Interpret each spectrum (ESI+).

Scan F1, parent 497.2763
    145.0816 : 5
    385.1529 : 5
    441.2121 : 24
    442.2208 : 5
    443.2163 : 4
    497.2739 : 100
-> Best ion formula, uncertain: C27H37N4O5+. A better scan would help confirm this. (p = 0.70). Eluted at 5.8 min.
Peak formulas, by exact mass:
m/z 441.2121 C23H29N4O5+ (C4H8 lost)
m/z 442.2208 C23H30N4O5+•
m/z 497.2739 C27H37N4O5+ precursor

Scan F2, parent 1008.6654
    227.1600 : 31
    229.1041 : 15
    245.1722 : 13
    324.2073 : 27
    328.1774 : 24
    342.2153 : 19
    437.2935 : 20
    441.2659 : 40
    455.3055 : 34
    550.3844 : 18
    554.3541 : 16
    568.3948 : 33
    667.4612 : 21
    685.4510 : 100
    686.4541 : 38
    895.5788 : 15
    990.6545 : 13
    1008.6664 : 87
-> Neutral losses: H2O to 990.6545. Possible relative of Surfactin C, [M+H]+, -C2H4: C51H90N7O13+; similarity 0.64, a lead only. Eluted at 6.0 min.

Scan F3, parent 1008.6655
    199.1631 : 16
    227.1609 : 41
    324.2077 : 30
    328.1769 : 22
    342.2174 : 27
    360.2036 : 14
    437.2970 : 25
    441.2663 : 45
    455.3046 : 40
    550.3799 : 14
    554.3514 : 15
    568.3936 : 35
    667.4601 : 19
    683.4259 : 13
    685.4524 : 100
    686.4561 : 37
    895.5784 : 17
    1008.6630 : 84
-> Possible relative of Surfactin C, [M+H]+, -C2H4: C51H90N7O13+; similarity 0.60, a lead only. Eluted at 6.0 min.

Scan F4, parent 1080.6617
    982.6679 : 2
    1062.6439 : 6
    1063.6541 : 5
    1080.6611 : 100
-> Best ion formula, uncertain: C57H90N7O13+. (p = 0.64). Eluted at 6.3 min.
Structure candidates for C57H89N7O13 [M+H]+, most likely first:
36% CNCC(CC(c1c[nH]cn1)C1NC(=O)C2(CCCC2)C1CC1C(O)C(OC2OCC(O)C(O)C2O)C(C)(CO)C2CCC3(C)C(CC=C4C5CC(C)(CO)CC(O)C5(C(=O)O)CC(Cc5cnc[nH]5)C43C)C12C)C(N)O
64% something else
Peak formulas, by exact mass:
m/z 982.6679 C54H90N6O10+•
m/z 1063.6541 C57H89N7O12+•
m/z 1080.6611 C57H90N7O13+ precursor

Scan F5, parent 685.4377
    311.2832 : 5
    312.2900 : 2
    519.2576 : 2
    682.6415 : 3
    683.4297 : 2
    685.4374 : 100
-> Best ion formula, uncertain: C42H63NaO4P+. A better scan would help confirm this. Eluted at 6.6 min.

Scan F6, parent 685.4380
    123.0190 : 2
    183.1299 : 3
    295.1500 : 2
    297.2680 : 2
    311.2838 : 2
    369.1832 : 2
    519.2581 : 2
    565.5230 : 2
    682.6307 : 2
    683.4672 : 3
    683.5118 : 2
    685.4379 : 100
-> Best ion formula, uncertain: C42H63NaO4P+. A better scan would help confirm this. Eluted at 6.6 min.

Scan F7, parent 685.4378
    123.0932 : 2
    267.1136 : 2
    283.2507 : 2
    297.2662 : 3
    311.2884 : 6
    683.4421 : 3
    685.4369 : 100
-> Best ion formula, uncertain: C42H63NaO4P+. A better scan would help confirm this. Eluted at 6.7 min.

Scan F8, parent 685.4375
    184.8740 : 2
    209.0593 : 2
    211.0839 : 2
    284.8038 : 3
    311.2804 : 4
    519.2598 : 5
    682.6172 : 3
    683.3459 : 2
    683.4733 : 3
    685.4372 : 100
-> Best ion formula, uncertain: C42H63NaO4P+. A better scan would help confirm this. Eluted at 6.7 min.

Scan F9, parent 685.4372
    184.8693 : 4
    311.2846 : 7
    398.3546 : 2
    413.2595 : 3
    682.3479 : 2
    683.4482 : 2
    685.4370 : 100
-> Best ion formula, uncertain: C42H63NaO4P+. A better scan would help confirm this. (p = 0.76). Eluted at 6.7 min.
Peak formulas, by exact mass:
m/z 398.3546 C28H46O+•
m/z 685.4370 C42H63NaO4P+ precursor

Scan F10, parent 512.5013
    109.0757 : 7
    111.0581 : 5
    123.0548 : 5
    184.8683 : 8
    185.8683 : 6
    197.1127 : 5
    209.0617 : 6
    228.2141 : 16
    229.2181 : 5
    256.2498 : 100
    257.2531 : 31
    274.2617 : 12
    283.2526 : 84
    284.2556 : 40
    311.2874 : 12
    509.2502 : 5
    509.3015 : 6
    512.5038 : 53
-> Low-mass fragments fit 123.0548 C6H7N2O+, 109.0757 C6H9N2+. Eluted at 6.8 min.

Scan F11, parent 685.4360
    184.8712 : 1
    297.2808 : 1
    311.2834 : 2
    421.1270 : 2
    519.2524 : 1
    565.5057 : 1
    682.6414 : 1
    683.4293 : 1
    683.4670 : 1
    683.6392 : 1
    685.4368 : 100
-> Composition C42H63NaO4P+; not identified further. Another ion of the same compound would help confirm this. Eluted at 6.9 min.

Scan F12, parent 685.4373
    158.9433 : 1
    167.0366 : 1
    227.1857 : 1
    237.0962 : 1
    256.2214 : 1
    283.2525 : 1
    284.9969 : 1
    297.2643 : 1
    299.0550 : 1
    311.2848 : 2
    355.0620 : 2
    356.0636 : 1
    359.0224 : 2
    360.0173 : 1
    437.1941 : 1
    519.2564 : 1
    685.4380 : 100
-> Composition C42H63NaO4P+; not identified further. Another ion of the same compound would help confirm this. Eluted at 6.9 min.

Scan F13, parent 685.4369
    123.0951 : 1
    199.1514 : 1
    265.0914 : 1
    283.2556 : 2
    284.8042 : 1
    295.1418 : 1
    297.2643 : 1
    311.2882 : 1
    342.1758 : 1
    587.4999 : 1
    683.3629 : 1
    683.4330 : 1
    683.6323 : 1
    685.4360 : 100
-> Composition C42H63NaO4P+; not identified further. Another ion of the same compound would help confirm this. Eluted at 7.0 min.

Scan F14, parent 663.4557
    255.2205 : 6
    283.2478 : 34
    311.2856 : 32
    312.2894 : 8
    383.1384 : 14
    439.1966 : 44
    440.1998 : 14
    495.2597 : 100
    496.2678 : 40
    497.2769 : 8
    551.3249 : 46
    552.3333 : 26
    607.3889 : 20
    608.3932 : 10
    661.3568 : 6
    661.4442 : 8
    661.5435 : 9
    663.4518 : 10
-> Composition C42H64O4P+; not identified further. A better scan would help confirm this. Much of the strong signal is not assigned to this ion. Eluted at 7.0 min.

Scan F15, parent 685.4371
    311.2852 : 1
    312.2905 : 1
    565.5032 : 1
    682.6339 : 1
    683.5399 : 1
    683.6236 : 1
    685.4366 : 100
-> Composition C42H63NaO4P+; not identified further. Another ion of the same compound would help confirm this. Eluted at 7.0 min.

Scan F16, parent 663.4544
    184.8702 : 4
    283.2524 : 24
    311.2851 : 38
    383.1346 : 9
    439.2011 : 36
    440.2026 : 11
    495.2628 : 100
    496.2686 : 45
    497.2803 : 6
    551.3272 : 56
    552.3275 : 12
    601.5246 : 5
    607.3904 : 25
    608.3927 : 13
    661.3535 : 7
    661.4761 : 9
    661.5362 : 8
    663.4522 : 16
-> Likely Tris(2,4-di-tert-butylphenyl)phosphate, CC(C)(C)c1ccc(OP(=O)(Oc2ccc(C(C)(C)C)cc2C(C)(C)C)Oc2ccc(C(C)(C)C)cc2C(C)(C)C)c(C(C)(C)C)c1 (C42H63O4P, [M+H]+). Eluted at 7.0 min.

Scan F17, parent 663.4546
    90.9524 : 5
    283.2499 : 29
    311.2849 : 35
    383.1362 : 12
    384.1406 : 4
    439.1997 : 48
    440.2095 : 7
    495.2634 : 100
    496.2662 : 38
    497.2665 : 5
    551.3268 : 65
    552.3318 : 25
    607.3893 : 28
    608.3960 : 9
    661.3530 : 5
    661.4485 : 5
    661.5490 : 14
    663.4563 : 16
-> Likely Tris(2,4-di-tert-butylphenyl)phosphate, CC(C)(C)c1ccc(OP(=O)(Oc2ccc(C(C)(C)C)cc2C(C)(C)C)Oc2ccc(C(C)(C)C)cc2C(C)(C)C)c(C(C)(C)C)c1 (C42H63O4P, [M+H]+). Eluted at 7.0 min.

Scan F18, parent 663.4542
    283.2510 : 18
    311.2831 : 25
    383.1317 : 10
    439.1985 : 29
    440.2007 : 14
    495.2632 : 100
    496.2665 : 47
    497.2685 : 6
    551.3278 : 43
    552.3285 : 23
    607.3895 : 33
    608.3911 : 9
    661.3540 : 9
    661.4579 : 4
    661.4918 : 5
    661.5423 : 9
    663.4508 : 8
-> Composition C42H64O4P+; not identified further. A better scan would help confirm this. Eluted at 7.1 min.

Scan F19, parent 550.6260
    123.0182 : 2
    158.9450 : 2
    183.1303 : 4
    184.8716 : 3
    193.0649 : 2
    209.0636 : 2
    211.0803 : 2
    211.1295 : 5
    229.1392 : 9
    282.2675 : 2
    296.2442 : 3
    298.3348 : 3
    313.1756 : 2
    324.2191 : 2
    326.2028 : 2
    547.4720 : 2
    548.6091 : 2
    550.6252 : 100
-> Reads as inorganic or metal-containing ion. A better scan would help confirm this. (p = 0.78). Eluted at 7.1 min.

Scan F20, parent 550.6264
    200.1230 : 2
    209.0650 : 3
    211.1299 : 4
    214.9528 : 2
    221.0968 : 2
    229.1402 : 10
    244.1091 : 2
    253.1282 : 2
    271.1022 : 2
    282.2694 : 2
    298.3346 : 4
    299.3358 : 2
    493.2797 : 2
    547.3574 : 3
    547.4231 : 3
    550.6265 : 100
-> Reads as inorganic or metal-containing ion. A better scan would help confirm this. (p = 0.78). Eluted at 7.1 min.

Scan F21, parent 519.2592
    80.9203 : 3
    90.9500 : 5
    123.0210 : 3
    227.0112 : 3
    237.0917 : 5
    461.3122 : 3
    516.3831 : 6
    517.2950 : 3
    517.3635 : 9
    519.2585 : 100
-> Best ion formula, uncertain: C27H34F3N4O3+. A better scan would help confirm this. Eluted at 7.7 min.

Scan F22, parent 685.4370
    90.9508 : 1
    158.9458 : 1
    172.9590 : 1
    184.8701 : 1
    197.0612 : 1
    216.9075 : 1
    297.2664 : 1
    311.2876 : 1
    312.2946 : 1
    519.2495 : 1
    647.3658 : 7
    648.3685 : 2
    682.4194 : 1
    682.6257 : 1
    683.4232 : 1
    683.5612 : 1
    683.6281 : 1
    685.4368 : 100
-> Best ion formula, uncertain: C42H63NaO4P+. Another ion of the same compound would help confirm this. Eluted at 7.7 min.

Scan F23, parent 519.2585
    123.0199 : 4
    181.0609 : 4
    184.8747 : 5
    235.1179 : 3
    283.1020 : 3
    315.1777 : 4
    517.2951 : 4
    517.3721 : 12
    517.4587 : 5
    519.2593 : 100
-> Best ion formula, uncertain: C27H34F3N4O3+. A better scan would help confirm this. Eluted at 7.8 min.

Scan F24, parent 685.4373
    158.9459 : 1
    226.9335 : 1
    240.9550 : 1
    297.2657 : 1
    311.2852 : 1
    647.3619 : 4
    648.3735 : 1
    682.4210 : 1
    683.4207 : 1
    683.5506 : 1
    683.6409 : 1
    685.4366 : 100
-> Composition C42H63NaO4P+; not identified further. Another ion of the same compound would help confirm this. Eluted at 7.8 min.

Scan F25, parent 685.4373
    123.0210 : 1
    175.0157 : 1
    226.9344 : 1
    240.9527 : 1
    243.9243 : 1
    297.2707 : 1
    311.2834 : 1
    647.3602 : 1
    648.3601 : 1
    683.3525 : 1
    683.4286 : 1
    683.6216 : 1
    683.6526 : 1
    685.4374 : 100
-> Composition C42H63NaO4P+; not identified further. Another ion of the same compound would help confirm this. Eluted at 7.8 min.

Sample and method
Organism listed for the study: Skin microbe isolates
Instrument: impact HD
Material: culture extract of skin isolate
Medium: TSB
Extract: SPE HLB, 100% MeOH elution
Setting: human skin isolate
Data set: Human Skin Microbiome Isolates
MassIVE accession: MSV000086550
